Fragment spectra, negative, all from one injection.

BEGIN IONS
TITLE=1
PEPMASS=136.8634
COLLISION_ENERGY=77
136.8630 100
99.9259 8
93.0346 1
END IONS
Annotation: Reads as inorganic or metal-containing ion. This scan alone may not settle the call. It comes off at 464 s.

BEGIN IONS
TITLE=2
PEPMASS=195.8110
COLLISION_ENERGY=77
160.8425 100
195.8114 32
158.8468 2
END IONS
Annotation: Reads as inorganic or metal-containing ion. This scan alone may not settle the call. It comes off at 463 s.

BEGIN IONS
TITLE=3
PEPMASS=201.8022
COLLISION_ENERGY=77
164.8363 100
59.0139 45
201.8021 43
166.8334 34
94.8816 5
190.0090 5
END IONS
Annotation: Reads as inorganic or metal-containing ion. It comes off at 461 s.

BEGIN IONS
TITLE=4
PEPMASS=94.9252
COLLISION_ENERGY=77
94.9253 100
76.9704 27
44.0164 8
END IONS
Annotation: Reads as inorganic or metal-containing ion. This scan alone may not settle the call. It comes off at 460 s.

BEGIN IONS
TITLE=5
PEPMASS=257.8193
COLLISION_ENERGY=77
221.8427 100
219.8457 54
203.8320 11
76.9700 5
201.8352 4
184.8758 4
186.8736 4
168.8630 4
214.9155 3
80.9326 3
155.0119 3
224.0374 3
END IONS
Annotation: Reads as inorganic or metal-containing ion. It comes off at 465 s.

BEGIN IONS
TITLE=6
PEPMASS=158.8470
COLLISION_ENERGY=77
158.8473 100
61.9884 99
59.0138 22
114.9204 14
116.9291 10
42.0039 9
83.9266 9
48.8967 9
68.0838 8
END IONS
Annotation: Reads as inorganic or metal-containing ion. This scan alone may not settle the call. It comes off at 461 s.

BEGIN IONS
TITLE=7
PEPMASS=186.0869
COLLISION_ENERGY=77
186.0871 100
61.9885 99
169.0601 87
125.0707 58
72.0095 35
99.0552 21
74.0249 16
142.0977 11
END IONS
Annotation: Precursor loses NH3 to 169.0601, CO2 to 142.0977. No formula scored well. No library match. It comes off at 463 s.

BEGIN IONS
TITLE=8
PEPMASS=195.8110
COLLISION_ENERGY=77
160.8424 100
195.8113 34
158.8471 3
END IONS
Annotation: Reads as inorganic or metal-containing ion. It comes off at 459 s.

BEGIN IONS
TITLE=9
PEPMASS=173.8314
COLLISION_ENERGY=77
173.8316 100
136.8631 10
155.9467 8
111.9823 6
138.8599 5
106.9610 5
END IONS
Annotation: Reads as inorganic or metal-containing ion. It comes off at 465 s.

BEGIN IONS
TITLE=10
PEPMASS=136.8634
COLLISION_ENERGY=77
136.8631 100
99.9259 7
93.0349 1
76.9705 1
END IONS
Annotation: Reads as inorganic or metal-containing ion. It comes off at 460 s.

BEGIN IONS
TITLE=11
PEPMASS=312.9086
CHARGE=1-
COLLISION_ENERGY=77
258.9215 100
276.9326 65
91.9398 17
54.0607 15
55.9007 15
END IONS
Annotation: Reads as inorganic or metal-containing ion. This scan alone may not settle the call. It comes off at 465 s.

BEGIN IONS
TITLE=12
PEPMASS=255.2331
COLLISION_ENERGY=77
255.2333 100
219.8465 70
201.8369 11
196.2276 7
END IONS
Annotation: Ion formula C16H31O2-; adduct and structure open. It comes off at 465 s.

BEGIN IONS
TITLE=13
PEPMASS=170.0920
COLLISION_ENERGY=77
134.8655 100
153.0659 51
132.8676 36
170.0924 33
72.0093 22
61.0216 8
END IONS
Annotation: Precursor loses NH3 to 153.0659. No formula scored well. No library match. It comes off at 464 s.

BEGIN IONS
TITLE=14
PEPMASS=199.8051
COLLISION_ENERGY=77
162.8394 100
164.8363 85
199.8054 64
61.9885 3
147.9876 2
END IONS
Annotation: Reads as inorganic or metal-containing ion. This scan alone may not settle the call. It comes off at 462 s.

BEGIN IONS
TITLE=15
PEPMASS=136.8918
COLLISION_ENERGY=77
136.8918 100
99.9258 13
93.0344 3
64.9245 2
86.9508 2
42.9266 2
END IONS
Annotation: Reads as inorganic or metal-containing ion. The spectrum may be mixed. It comes off at 462 s.

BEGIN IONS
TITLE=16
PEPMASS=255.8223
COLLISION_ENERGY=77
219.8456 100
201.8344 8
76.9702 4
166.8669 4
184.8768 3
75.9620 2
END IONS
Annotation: Reads as inorganic or metal-containing ion. It comes off at 463 s.

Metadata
MS platform: Thermo Orbitrap Exploris 240
Run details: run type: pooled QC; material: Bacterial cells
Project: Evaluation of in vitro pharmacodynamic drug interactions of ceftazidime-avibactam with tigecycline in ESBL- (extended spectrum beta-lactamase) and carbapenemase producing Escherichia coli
